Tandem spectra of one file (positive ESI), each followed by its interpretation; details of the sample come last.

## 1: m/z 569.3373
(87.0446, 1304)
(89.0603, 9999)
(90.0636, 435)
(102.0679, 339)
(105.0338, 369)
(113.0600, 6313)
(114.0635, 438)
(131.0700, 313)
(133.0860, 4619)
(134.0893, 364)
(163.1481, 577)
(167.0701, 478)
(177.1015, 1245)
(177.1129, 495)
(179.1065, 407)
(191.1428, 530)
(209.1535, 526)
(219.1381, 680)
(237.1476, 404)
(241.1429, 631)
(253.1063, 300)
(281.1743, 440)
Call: Small ions: 113.0600 C6H9O2+, 89.0603 C4H9O2+, 87.0446 C4H7O2+. No confident formula. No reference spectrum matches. tR 11.4 min.

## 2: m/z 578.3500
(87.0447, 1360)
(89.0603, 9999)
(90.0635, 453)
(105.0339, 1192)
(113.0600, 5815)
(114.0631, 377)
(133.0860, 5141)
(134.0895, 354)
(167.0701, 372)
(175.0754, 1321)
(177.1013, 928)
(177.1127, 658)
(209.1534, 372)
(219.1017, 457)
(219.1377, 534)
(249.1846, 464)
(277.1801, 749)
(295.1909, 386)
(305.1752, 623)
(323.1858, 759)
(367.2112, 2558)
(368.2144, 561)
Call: Small ions: 113.0600 C6H9O2+, 89.0603 C4H9O2+, 87.0447 C4H7O2+. No confident formula. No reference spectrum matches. tR 11.6 min.

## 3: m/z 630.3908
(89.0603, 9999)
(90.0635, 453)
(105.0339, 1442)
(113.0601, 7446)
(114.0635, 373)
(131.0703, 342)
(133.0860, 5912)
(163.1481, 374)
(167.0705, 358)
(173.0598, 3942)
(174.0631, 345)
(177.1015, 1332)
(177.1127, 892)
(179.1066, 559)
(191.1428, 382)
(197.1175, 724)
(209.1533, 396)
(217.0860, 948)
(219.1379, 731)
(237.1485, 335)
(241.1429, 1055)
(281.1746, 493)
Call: Small ions: 113.0601 C6H9O2+, 89.0603 C4H9O2+. No confident formula. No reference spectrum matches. tR 11.5 min.

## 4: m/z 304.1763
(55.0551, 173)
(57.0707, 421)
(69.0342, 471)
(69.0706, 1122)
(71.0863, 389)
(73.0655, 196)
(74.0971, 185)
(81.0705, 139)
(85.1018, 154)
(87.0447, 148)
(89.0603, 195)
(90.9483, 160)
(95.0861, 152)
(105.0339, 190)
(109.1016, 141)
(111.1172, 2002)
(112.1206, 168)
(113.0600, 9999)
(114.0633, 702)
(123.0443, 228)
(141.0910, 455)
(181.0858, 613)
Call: Small ions: 113.0600 C6H9O2+, 111.1172 C8H15+, 69.0706 C5H9+. No confident formula. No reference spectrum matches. tR 11.5 min.

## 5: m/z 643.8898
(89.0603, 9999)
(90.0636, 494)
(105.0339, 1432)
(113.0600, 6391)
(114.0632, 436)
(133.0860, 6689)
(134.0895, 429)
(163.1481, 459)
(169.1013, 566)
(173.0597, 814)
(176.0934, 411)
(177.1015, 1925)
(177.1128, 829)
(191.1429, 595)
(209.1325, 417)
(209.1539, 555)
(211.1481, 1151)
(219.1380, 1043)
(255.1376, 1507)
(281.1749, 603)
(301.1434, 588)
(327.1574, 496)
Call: Small ions: 169.1013 C13H13+, 113.0600 C6H9O2+, 89.0603 C4H9O2+. No confident formula. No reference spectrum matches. tR 11.6 min.

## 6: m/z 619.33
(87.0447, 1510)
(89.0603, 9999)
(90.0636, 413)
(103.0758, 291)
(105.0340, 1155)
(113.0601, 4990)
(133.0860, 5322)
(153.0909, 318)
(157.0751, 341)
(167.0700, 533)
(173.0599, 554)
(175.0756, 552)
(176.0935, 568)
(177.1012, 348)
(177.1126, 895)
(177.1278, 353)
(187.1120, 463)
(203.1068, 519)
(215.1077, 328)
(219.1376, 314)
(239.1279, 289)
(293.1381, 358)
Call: Small ions: 113.0601 C6H9O2+, 89.0603 C4H9O2+, 87.0447 C4H7O2+. No confident formula. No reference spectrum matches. tR 11.5 min.

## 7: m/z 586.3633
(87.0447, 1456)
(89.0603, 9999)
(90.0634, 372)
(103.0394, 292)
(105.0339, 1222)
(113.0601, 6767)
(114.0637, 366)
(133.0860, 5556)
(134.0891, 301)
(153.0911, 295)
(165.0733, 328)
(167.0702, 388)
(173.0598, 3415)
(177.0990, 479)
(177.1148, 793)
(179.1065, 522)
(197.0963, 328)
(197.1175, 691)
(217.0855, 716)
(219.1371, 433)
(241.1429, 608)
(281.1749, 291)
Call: Small ions: 113.0601 C6H9O2+, 89.0603 C4H9O2+, 87.0447 C4H7O2+. No confident formula. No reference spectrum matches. tR 11.5 min.

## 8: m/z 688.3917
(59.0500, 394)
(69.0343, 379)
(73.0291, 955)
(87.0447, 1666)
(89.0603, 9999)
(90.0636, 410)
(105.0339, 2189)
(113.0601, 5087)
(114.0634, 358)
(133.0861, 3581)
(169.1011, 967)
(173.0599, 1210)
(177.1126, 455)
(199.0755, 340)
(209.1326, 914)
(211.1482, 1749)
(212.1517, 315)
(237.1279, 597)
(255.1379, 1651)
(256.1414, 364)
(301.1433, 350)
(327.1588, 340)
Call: Small ions: 113.0601 C6H9O2+, 89.0603 C4H9O2+, 87.0447 C4H7O2+, 73.0291 C3H5O2+. No confident formula. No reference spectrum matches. tR 11.4 min.

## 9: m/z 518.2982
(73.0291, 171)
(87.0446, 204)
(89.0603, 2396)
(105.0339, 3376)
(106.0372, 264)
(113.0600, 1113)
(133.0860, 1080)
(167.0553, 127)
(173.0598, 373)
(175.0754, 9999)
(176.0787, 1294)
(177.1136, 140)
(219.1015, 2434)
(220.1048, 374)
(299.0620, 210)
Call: Small ions: 113.0600 C6H9O2+, 89.0603 C4H9O2+. No confident formula. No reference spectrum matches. tR 11.6 min.

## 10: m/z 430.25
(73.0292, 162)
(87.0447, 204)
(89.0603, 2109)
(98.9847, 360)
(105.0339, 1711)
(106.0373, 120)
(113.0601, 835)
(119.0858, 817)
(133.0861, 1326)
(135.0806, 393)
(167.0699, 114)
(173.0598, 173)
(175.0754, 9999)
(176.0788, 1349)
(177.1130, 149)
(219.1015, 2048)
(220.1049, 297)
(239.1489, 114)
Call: Small ions: 119.0858 C9H11+, 113.0601 C6H9O2+, 89.0603 C4H9O2+. No confident formula. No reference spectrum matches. tR 11.4 min.

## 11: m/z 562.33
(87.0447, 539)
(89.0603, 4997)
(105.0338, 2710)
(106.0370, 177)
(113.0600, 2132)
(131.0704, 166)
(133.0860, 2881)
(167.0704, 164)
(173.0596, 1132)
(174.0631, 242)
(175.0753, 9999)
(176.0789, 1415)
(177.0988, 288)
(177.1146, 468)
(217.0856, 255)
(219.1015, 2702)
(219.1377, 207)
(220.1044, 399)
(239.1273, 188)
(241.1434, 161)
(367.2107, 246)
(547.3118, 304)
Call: Small ions: 113.0600 C6H9O2+, 89.0603 C4H9O2+, 87.0447 C4H7O2+. No confident formula. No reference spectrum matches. tR 11.5 min.

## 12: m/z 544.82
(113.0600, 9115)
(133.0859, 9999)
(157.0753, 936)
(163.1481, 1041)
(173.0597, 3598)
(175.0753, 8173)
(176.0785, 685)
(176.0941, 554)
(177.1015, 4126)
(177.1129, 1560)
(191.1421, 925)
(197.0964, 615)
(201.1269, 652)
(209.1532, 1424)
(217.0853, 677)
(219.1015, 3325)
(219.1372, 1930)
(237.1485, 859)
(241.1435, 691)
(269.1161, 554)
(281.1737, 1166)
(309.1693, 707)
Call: Small ions: 113.0600 C6H9O2+. No confident formula. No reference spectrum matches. tR 11.4 min.

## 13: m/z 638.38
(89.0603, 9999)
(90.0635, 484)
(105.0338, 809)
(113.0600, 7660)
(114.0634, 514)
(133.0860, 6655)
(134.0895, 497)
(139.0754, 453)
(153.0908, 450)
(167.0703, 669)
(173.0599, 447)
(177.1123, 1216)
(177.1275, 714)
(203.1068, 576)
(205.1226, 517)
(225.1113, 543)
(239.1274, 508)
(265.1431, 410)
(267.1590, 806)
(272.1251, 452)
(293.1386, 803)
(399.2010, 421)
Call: Small ions: 113.0600 C6H9O2+, 89.0603 C4H9O2+. No confident formula. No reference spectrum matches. tR 11.6 min.

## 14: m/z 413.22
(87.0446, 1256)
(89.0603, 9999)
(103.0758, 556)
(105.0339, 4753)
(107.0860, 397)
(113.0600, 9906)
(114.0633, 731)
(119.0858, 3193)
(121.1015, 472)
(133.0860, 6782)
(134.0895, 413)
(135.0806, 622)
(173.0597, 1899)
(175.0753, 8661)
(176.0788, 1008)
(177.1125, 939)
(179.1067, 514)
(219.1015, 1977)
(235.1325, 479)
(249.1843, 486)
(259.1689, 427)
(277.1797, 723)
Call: Small ions: 119.0858 C9H11+, 113.0600 C6H9O2+, 103.0758 C5H11O2+, 89.0603 C4H9O2+, 87.0446 C4H7O2+. No confident formula. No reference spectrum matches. tR 11.6 min.

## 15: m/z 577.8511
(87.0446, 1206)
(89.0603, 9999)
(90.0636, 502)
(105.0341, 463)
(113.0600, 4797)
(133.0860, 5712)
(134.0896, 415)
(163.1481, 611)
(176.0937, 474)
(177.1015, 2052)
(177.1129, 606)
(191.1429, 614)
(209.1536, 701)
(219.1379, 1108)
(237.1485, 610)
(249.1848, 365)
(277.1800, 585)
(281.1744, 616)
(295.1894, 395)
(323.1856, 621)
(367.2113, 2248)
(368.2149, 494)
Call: Small ions: 113.0600 C6H9O2+, 89.0603 C4H9O2+, 87.0446 C4H7O2+. No confident formula. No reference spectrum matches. tR 11.4 min.

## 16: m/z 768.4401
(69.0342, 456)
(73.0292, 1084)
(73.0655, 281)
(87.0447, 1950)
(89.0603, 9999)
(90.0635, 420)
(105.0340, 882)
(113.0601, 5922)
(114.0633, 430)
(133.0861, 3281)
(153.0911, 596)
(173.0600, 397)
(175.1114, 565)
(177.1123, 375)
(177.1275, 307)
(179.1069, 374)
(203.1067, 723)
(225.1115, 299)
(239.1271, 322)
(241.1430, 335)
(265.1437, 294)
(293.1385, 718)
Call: Small ions: 113.0601 C6H9O2+, 89.0603 C4H9O2+, 87.0447 C4H7O2+, 73.0292 C3H5O2+. No confident formula. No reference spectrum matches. tR 11.6 min.

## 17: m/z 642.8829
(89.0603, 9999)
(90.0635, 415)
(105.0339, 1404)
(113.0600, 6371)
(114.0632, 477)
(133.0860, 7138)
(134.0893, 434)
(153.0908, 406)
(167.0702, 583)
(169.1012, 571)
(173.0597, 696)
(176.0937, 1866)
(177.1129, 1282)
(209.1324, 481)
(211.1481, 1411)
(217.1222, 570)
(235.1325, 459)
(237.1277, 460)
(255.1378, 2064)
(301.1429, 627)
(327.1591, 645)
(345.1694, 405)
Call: Small ions: 169.1012 C13H13+, 113.0600 C6H9O2+, 89.0603 C4H9O2+. No confident formula. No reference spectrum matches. tR 11.4 min.

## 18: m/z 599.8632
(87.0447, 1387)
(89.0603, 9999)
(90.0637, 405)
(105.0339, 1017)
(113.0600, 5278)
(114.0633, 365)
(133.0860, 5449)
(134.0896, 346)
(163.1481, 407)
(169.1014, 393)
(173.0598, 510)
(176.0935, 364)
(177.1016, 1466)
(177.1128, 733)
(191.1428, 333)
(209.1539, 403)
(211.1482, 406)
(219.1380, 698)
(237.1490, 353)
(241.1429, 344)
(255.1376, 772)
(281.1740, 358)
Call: Small ions: 113.0600 C6H9O2+, 89.0603 C4H9O2+, 87.0447 C4H7O2+. No confident formula. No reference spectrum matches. tR 11.6 min.

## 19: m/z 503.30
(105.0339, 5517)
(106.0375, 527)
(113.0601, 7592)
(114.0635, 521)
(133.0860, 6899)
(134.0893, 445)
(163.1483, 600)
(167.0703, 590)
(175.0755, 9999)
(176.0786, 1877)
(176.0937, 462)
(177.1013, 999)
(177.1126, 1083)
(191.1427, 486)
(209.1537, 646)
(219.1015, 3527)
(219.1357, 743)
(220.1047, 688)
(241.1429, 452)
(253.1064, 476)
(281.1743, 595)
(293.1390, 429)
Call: Small ions: 163.1483 C12H19+, 113.0601 C6H9O2+. No confident formula. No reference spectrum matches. tR 11.4 min.

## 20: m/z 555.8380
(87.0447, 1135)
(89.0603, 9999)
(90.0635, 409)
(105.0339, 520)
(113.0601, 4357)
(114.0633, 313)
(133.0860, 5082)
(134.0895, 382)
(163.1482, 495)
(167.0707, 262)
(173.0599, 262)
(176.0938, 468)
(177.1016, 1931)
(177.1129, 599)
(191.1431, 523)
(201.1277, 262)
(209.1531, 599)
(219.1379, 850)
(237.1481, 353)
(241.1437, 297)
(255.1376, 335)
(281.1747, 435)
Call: Small ions: 113.0601 C6H9O2+, 89.0603 C4H9O2+, 87.0447 C4H7O2+. No confident formula. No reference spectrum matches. tR 11.4 min.

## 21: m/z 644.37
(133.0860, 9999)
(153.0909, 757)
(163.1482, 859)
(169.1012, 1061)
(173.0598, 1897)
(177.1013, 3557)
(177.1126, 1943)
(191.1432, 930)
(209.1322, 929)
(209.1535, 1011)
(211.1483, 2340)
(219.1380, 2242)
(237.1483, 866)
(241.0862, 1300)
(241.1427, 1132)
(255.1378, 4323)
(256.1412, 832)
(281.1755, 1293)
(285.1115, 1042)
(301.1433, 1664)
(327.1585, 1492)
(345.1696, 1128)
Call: Small ions: 169.1012 C13H13+, 163.1482 C12H19+. No confident formula. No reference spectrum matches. tR 11.6 min.

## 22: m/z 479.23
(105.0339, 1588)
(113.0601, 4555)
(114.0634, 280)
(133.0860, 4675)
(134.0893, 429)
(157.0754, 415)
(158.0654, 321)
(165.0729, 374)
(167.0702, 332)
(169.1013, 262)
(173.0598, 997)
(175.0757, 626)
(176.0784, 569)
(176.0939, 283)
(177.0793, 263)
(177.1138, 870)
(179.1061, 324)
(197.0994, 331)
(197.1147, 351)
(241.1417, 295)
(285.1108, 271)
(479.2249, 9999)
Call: Small ions: 169.1013 C13H13+, 113.0601 C6H9O2+. No confident formula. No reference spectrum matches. tR 11.6 min.

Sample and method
Species: Theonella swinhoei
MS platform: Q Exactive
Preparation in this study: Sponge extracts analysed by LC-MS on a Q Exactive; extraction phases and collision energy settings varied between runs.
Data set: Theonella swinhoei (white chemotype)
Accession: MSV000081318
